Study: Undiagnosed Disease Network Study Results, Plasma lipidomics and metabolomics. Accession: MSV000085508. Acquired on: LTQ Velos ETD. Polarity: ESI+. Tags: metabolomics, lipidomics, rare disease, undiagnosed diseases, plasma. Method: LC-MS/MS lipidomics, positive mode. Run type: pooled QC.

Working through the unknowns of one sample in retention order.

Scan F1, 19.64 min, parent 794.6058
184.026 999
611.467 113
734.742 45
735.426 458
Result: Tentative composition C46H85NO7P+. This scan alone may not settle the call. Much of the strong signal is not assigned to this ion.

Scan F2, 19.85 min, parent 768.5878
184.064 999
502.298 55
627.512 120 C37H72O5P+
708.503 166
709.561 76
Result: A weak lead: PC 36:2, C44H84NO8P, [M+H-H2O]+. Estimated probability 0.70.

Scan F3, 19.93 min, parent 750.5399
361.258 258
364.218 395
387.270 209 C28H35O+
390.238 999 C19H37NO5P+
609.457 57
732.479 145
Result: Tentative composition C43H77NO7P+. This scan alone may not settle the call. Estimated probability 0.79.

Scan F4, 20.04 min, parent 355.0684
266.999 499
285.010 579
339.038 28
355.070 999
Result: Likely siloxane background ion. Estimated probability 0.95.

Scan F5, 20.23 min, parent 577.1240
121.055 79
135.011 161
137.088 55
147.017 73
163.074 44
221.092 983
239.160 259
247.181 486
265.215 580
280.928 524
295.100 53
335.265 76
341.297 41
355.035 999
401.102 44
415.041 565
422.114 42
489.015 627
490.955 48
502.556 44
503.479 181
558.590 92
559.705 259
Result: Likely siloxane background ion. This scan alone may not settle the call. Estimated probability 0.93.

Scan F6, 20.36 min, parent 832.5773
146.982 398 C2H5NaO4P+
341.304 69 C21H41O3+
489.238 43 C25H39NaO6P+
627.535 156
649.516 999
773.509 184 C43H75NaO8P+ loss of C3H9N
832.583 56 C46H84NNaO8P+ precursor
Result: A weak lead: PC 38:4, C46H84NO8P, [M+Na]+. Estimated probability 0.50.

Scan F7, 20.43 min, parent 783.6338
184.018 999
599.478 40 C35H68O5P+
723.463 227
724.476 165
765.577 106
Result: A weak lead: SM 40:3;O2, C45H87N2O6P, [M+H]+. This scan alone may not settle the call. Estimated probability 0.70.

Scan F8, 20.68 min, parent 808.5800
146.982 622 C2H5NaO4P+
184.073 149
465.237 40 C23H39NaO6P+
603.535 353
625.516 999
749.509 595 C41H75NaO8P+ loss of C3H9N
808.582 340 C44H84NNaO8P+ precursor
Result: Tentative composition C44H84NNaO8P+. Likely class: Glycerophospholipids. Estimated probability 0.64.

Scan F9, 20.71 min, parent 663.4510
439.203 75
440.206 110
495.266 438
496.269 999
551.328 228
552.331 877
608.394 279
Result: Likely Tris(2,4-di-tert-butylphenyl)phosphate, CC(C)(C)c1ccc(OP(=O)(Oc2ccc(C(C)(C)C)cc2C(C)(C)C)Oc2ccc(C(C)(C)C)cc2C(C)(C)C)c(C(C)(C)C)c1 (C42H63O4P, [M+H]+).

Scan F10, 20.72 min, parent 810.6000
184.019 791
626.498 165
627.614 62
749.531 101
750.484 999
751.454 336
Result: Tentative composition C46H85NO8P+. Much of the strong signal is not assigned to this ion.

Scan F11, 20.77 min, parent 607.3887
439.203 232 C26H32O4P+
495.266 999 C30H40O4P+
551.328 281 C34H48O4P+ loss of C4H8
Result: Ion C38H56O4P+, likely [M+H]+ of C38H55O4P; structure open. Likely class: Organic phosphoric acids and derivatives. Estimated probability 0.88.
Possible structures for C38H55O4P [M+H]+ (probability): 0.16 CC(C)(C)c1ccc(OP(=O)(Oc2ccc(C(C)(C)C)cc2C(C)(C)C)Oc2ccc(C(C)(C)C)cc2C(C)(C)C)cc1 (in silico) | 0.04 (2-tert-butylphenyl) bis(2,4-ditert-butylphenyl) phosphate, CC(C)(C)c1ccc(OP(=O)(Oc2ccccc2C(C)(C)C)Oc2ccc(C(C)(C)C)cc2C(C)(C)C)c(C(C)(C)C)c1 | 0.80 not listed

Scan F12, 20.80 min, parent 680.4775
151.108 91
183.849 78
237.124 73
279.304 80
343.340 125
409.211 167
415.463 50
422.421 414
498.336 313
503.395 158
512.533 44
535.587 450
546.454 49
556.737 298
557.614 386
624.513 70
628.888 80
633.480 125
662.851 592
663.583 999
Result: Ion formula C42H67NO4P+; adduct and structure open. Another ion of the same compound would help confirm this. Much of the strong signal is not assigned to this ion.

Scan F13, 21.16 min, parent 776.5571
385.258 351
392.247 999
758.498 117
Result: Ion formula C45H79NO7P+; adduct and structure open. Likely class: Glycerophospholipids. This scan alone may not settle the call. Estimated probability 0.98.

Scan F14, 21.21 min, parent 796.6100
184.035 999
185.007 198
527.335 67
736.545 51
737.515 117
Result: Tentative composition C46H85NO7P+. The selected precursor is its M+2 isotope peak.

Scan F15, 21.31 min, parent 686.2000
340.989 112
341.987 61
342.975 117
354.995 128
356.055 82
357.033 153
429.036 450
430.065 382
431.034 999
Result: Likely siloxane background ion. This scan alone may not settle the call. Estimated probability 0.93.

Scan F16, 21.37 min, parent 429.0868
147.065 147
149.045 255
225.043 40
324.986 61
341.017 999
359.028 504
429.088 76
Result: Likely siloxane background ion. Estimated probability 0.95.
